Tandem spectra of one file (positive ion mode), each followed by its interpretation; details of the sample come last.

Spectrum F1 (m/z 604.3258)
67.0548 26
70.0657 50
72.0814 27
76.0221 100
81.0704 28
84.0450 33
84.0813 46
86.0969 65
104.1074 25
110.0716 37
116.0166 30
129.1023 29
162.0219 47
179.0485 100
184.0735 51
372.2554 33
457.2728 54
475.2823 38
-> By mass alone: 110.0716 C5H8N3+, 104.1074 C5H14NO+, 86.0969 C5H12N+, 84.0813 C5H10N+, 84.0450 C4H6NO+, 81.0704 C6H9+, 72.0814 C4H10N+, 70.0657 C4H8N+, 67.0548 C5H7+. Commonly read as 110.0716 (histidine immonium), 104.1074 (choline), 84.0813 (lysine or pipecolate immonium), though other structures fit. Observed at 2.6 min.

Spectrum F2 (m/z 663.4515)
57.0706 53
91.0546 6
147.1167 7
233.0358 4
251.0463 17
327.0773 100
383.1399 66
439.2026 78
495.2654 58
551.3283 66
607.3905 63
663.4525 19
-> Formula candidates: C44H59N2O3+ 0.10. Losses from the precursor: C4H8 to 607.3905. By mass alone: 147.1167 C11H15+, 91.0546 C7H7+, 57.0706 C4H9+. Observed at 4.8 min.

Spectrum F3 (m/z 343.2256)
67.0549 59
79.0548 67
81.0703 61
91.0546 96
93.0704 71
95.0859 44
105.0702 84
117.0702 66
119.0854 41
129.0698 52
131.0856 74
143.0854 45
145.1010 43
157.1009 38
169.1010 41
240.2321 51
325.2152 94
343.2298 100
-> By mass alone: 169.1010 C13H13+, 157.1009 C12H13+, 145.1010 C11H13+, 143.0854 C11H11+, 131.0856 C10H11+, 129.0698 C10H9+, 119.0854 C9H11+, 117.0702 C9H9+, 105.0702 C8H9+, 95.0859 C7H11+, 93.0704 C7H9+, 91.0546 C7H7+, 81.0703 C6H9+, 79.0548 C6H7+, 67.0549 C5H7+. Commonly read as 91.0546 (benzyl or tropylium), though other structures fit. Observed at 2.9 min.

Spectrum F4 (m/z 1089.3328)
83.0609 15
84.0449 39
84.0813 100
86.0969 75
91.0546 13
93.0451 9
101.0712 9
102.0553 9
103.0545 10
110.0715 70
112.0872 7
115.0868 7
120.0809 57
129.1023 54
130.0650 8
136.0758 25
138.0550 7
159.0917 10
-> By mass alone: 159.0917 C10H11N2+, 130.0650 C9H8N+, 120.0809 C8H10N+, 115.0868 C5H11N2O+, 112.0872 C5H10N3+, 110.0715 C5H8N3+, 103.0545 C8H7+, 102.0553 C4H8NO2+, 101.0712 C4H9N2O+, 93.0451 C5H5N2+, 91.0546 C7H7+, 86.0969 C5H12N+, 84.0813 C5H10N+, 84.0449 C4H6NO+, 83.0609 C4H7N2+. Commonly read as 120.0809 (phenylalanine immonium), 110.0715 (histidine immonium), 86.0969 (leucine or isoleucine immonium), though other structures fit. Observed at 2.5 min.

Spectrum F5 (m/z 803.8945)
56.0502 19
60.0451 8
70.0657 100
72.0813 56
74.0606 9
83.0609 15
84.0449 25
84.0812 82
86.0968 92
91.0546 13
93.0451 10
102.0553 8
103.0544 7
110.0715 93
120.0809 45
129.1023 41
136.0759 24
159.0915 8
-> By mass alone: 159.0915 C10H11N2+, 120.0809 C8H10N+, 110.0715 C5H8N3+, 103.0544 C8H7+, 102.0553 C4H8NO2+, 93.0451 C5H5N2+, 91.0546 C7H7+, 86.0968 C5H12N+, 84.0812 C5H10N+, 84.0449 C4H6NO+, 83.0609 C4H7N2+, 74.0606 C3H8NO+, 72.0813 C4H10N+, 70.0657 C4H8N+, 60.0451 C2H6NO+, 56.0502 C3H6N+. Commonly read as 120.0809 (phenylalanine immonium), 110.0715 (histidine immonium), 86.0968 (leucine or isoleucine immonium), though other structures fit. Observed at 2.5 min.

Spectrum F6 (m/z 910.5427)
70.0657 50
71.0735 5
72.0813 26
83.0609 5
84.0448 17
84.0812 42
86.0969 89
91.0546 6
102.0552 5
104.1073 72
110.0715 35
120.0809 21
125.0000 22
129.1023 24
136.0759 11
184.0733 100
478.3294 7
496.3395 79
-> By mass alone: 120.0809 C8H10N+, 110.0715 C5H8N3+, 104.1073 C5H14NO+, 102.0552 C4H8NO2+, 91.0546 C7H7+, 86.0969 C5H12N+, 84.0812 C5H10N+, 84.0448 C4H6NO+, 83.0609 C4H7N2+, 72.0813 C4H10N+, 70.0657 C4H8N+. Commonly read as 120.0809 (phenylalanine immonium), 110.0715 (histidine immonium), 104.1073 (choline), though other structures fit. Observed at 2.9 min.

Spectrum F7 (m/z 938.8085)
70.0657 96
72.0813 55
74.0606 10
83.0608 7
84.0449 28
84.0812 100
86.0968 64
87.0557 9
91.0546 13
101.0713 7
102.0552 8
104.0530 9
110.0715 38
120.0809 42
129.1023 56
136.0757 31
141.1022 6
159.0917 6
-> By mass alone: 159.0917 C10H11N2+, 120.0809 C8H10N+, 110.0715 C5H8N3+, 102.0552 C4H8NO2+, 101.0713 C4H9N2O+, 91.0546 C7H7+, 87.0557 C3H7N2O+, 86.0968 C5H12N+, 84.0812 C5H10N+, 84.0449 C4H6NO+, 83.0608 C4H7N2+, 74.0606 C3H8NO+, 72.0813 C4H10N+, 70.0657 C4H8N+. Commonly read as 120.0809 (phenylalanine immonium), 110.0715 (histidine immonium), 86.0968 (leucine or isoleucine immonium), though other structures fit. Observed at 2.4 min.

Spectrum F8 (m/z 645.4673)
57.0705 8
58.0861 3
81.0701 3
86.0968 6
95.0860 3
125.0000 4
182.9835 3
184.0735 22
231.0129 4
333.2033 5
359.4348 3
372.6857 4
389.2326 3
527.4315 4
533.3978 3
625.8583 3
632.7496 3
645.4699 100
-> By mass alone: 95.0860 C7H11+, 86.0968 C5H12N+, 81.0701 C6H9+, 57.0705 C4H9+. Observed at 3.7 min.

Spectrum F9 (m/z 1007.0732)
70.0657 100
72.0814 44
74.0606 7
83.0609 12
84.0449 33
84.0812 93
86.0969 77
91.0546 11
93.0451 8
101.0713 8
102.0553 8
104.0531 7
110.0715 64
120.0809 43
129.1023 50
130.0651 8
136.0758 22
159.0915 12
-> By mass alone: 159.0915 C10H11N2+, 130.0651 C9H8N+, 120.0809 C8H10N+, 110.0715 C5H8N3+, 102.0553 C4H8NO2+, 101.0713 C4H9N2O+, 93.0451 C5H5N2+, 91.0546 C7H7+, 86.0969 C5H12N+, 84.0812 C5H10N+, 84.0449 C4H6NO+, 83.0609 C4H7N2+, 74.0606 C3H8NO+, 72.0814 C4H10N+, 70.0657 C4H8N+. Commonly read as 120.0809 (phenylalanine immonium), 110.0715 (histidine immonium), 86.0969 (leucine or isoleucine immonium), though other structures fit. Observed at 2.5 min.

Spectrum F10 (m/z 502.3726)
57.0706 28 C4H9+
67.0548 12 C5H7+
71.0861 57 C5H11+
85.1017 31 C6H13+
89.0601 100
91.0546 23 C7H7+
93.0702 19 C7H9+
121.0650 48 C8H9O+
133.0860 57
147.0802 12 C10H11O+
165.0909 25 C10H13O2+
177.1124 22
209.1171 14 C12H17O3+
247.2053 19 C17H27O+
291.2312 31
359.2059 70 C18H31O7+
361.2737 37
485.3472 56 C27H49O7+
-> [M+NH4]+ of C27H48O7; a weak lead is CCCCCCCCCc1ccc(OCCOCCOCCOCCOCCOCCO)cc1 or something close to it. Likely class: Benzene and substituted derivatives. Observed at 3.0 min.
Candidates for C27H48O7 [M+NH4]+, with the chance of each: 0.21 CCCCCCC(C)(C)c1ccc(OCCOCCOCCOCCOCCOCCO)cc1; 0.14 CCCCCCCCCc1ccc(OCCOCCOCCOCCOCCOCCO)cc1; 0.65 other

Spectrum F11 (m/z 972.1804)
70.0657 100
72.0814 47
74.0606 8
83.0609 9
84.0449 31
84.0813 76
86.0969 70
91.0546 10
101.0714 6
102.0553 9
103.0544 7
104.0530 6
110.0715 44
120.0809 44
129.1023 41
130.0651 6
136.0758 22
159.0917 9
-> By mass alone: 159.0917 C10H11N2+, 130.0651 C9H8N+, 120.0809 C8H10N+, 110.0715 C5H8N3+, 103.0544 C8H7+, 102.0553 C4H8NO2+, 101.0714 C4H9N2O+, 91.0546 C7H7+, 86.0969 C5H12N+, 84.0813 C5H10N+, 84.0449 C4H6NO+, 83.0609 C4H7N2+, 74.0606 C3H8NO+, 72.0814 C4H10N+, 70.0657 C4H8N+. Commonly read as 120.0809 (phenylalanine immonium), 110.0715 (histidine immonium), 86.0969 (leucine or isoleucine immonium), though other structures fit. Observed at 2.5 min.

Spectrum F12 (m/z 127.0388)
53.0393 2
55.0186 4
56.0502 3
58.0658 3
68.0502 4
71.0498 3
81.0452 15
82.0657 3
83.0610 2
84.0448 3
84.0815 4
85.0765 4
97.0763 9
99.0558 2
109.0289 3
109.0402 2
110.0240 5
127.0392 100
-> Losses from the precursor: H2O to 109.0289, C2H2O3 to 53.0393. By mass alone: 109.0289 C6H5O2+, 81.0452 C4H5N2+, 71.0498 C4H7O+, 55.0186 C3H3O+, 53.0393 C4H5+. Observed at 4.7 min.

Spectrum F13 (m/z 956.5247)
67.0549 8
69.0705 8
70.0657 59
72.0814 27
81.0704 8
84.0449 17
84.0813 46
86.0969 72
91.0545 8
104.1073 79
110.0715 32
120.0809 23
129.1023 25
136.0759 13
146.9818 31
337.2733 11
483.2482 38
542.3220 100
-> By mass alone: 120.0809 C8H10N+, 110.0715 C5H8N3+, 104.1073 C5H14NO+, 91.0545 C7H7+, 86.0969 C5H12N+, 84.0813 C5H10N+, 84.0449 C4H6NO+, 81.0704 C6H9+, 72.0814 C4H10N+, 70.0657 C4H8N+, 69.0705 C5H9+, 67.0549 C5H7+. Commonly read as 120.0809 (phenylalanine immonium), 110.0715 (histidine immonium), 104.1073 (choline), though other structures fit. Observed at 2.9 min.

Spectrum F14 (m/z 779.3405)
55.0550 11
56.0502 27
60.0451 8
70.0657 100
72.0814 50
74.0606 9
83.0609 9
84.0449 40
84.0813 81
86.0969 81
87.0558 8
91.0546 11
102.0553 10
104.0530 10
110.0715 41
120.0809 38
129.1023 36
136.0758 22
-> By mass alone: 120.0809 C8H10N+, 110.0715 C5H8N3+, 102.0553 C4H8NO2+, 91.0546 C7H7+, 87.0558 C3H7N2O+, 86.0969 C5H12N+, 84.0813 C5H10N+, 84.0449 C4H6NO+, 83.0609 C4H7N2+, 74.0606 C3H8NO+, 72.0814 C4H10N+, 70.0657 C4H8N+, 60.0451 C2H6NO+, 56.0502 C3H6N+, 55.0550 C4H7+. Commonly read as 120.0809 (phenylalanine immonium), 110.0715 (histidine immonium), 86.0969 (leucine or isoleucine immonium), though other structures fit. Observed at 2.5 min.

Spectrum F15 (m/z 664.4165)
60.0815 7 C3H10N+
71.0735 3
86.0968 32 C5H12N+
124.9999 20 C2H6O4P+
184.0733 100 C5H15NO4P+
-> Best ion formula, uncertain: C33H63NO10P+. Observed at 3.1 min.

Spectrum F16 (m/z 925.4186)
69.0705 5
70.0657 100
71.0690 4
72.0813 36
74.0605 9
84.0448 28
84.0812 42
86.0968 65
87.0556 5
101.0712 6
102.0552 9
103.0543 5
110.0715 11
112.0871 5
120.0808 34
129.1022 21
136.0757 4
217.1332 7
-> By mass alone: 120.0808 C8H10N+, 112.0871 C5H10N3+, 110.0715 C5H8N3+, 102.0552 C4H8NO2+, 101.0712 C4H9N2O+, 86.0968 C5H12N+, 84.0812 C5H10N+, 84.0448 C4H6NO+, 74.0605 C3H8NO+, 72.0813 C4H10N+, 70.0657 C4H8N+. Commonly read as 120.0808 (phenylalanine immonium), 86.0968 (leucine or isoleucine immonium), 84.0812 (lysine or pipecolate immonium), though other structures fit. Observed at 2.5 min.

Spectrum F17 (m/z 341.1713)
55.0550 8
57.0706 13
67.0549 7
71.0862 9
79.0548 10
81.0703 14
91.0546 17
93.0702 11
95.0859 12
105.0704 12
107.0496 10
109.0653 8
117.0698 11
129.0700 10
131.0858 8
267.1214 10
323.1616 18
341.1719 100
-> Losses from the precursor: H2O to 323.1616. By mass alone: 131.0858 C10H11+, 129.0700 C10H9+, 117.0698 C9H9+, 109.0653 C7H9O+, 107.0496 C7H7O+, 105.0704 C8H9+, 95.0859 C7H11+, 93.0702 C7H9+, 91.0546 C7H7+, 81.0703 C6H9+, 79.0548 C6H7+, 71.0862 C5H11+, 67.0549 C5H7+, 57.0706 C4H9+, 55.0550 C4H7+. Commonly read as 91.0546 (benzyl or tropylium), though other structures fit. Observed at 2.8 min.

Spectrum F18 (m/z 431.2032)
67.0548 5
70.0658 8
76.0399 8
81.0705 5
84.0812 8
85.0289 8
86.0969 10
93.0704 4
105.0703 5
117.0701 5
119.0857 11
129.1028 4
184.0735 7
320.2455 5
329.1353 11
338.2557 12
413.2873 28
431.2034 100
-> By mass alone: 129.1028 C6H13N2O+, 119.0857 C9H11+, 117.0701 C9H9+, 105.0703 C8H9+, 93.0704 C7H9+, 86.0969 C5H12N+, 85.0289 C4H5O2+, 84.0812 C5H10N+, 81.0705 C6H9+, 76.0399 C2H6NO2+, 70.0658 C4H8N+, 67.0548 C5H7+. Commonly read as 84.0812 (lysine or pipecolate immonium), 70.0658 (proline immonium), though other structures fit. Observed at 2.6 min.

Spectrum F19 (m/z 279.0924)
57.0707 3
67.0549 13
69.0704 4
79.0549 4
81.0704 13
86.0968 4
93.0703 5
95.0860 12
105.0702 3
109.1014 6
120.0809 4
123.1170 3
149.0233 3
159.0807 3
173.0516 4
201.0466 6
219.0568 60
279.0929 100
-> Composition C18H16OP+; not identified further. Observed at 2.7 min.

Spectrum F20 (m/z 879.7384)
67.0548 14 C5H7+
69.0705 11 C5H9+
71.0862 5 C5H11+
79.0547 6 C6H7+
81.0705 23 C6H9+
83.0860 4 C6H11+
93.0701 5 C7H9+
95.0857 12 C7H11+
97.1015 4 C7H13+
109.1014 7 C8H13+
184.0732 7 C9H12O4+•
238.1954 4
301.7112 5
407.9762 4
658.2307 4
735.6735 4
791.0556 4
879.7399 100 C55H100NaO6+ (precursor)
-> Likely formula C55H100O6 ([M+Na]+, ion C55H100NaO6+). A better scan would help confirm this. Observed at 5.4 min.

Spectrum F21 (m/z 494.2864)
57.0706 18 C4H9+
67.0548 18 C5H7+
69.0705 17 C5H9+
81.0704 25 C6H9+
93.0702 12 C7H9+
95.0859 19 C7H11+
98.9845 13 H4O4P+
107.0858 10 C8H11+
109.1014 15 C8H13+
121.1013 11 C9H13+
184.0733 10 C5H15NO4P+
250.1774 15
251.1809 17 C19H23+
267.1759 11 C19H23O+
279.2316 20 C18H31O2+
353.2680 100 C21H37O4+
433.2345 60 C21H38O7P+
494.2860 23 C23H45NO8P+ (precursor)
-> Best ion formula, uncertain: C23H45NO8P+. Observed at 2.7 min.

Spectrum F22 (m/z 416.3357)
85.0289 30 C4H5O2+
91.0546 7 C7H7+
119.0857 100 C9H11+
120.0890 57
416.3367 18 C23H46NO5+ (precursor)
-> Composition C23H46NO5+; not identified further. A better scan would help confirm this. Observed at 2.8 min.

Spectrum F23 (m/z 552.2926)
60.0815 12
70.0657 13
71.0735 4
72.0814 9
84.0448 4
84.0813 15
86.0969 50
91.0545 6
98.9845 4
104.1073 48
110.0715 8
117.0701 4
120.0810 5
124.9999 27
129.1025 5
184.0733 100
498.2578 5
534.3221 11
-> Formula candidates: C30H43NNaO7+ 0.10. By mass alone: 129.1025 C6H13N2O+, 120.0810 C8H10N+, 110.0715 C5H8N3+, 104.1073 C5H14NO+, 91.0545 C7H7+, 86.0969 C5H12N+, 84.0813 C5H10N+, 72.0814 C4H10N+, 70.0657 C4H8N+, 60.0815 C3H10N+. Commonly read as 104.1073 (choline), though other structures fit. Observed at 2.5 min.

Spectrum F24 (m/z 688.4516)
60.0814 6 C3H10N+
71.0735 3
86.0968 31 C5H12N+
124.9999 20 C2H6O4P+
184.0733 100 C5H15NO4P+
688.4529 7 C36H67NO9P+ (precursor)
-> Best ion formula, uncertain: C36H67NO9P+. Observed at 3.1 min.

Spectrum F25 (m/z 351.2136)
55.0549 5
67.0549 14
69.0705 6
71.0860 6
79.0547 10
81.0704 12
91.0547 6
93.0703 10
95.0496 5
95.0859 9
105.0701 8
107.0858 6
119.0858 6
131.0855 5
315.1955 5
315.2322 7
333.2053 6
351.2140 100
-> Losses from the precursor: H2O to 333.2053. By mass alone: 131.0855 C10H11+, 119.0858 C9H11+, 107.0858 C8H11+, 105.0701 C8H9+, 95.0859 C7H11+, 95.0496 C6H7O+, 93.0703 C7H9+, 91.0547 C7H7+, 81.0704 C6H9+, 79.0547 C6H7+, 71.0860 C5H11+, 69.0705 C5H9+, 67.0549 C5H7+, 55.0549 C4H7+. Commonly read as 91.0547 (benzyl or tropylium), though other structures fit. Observed at 2.8 min.

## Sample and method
Organism or sample type: Golden Syrian hamster
MS platform: Q Exactive Plus
Sample metadata: material: liver; method: C8 column, positive mode, Q Exactive Plus; health: infected with Leishmania donovani; treatment: no antibiotics
Dataset: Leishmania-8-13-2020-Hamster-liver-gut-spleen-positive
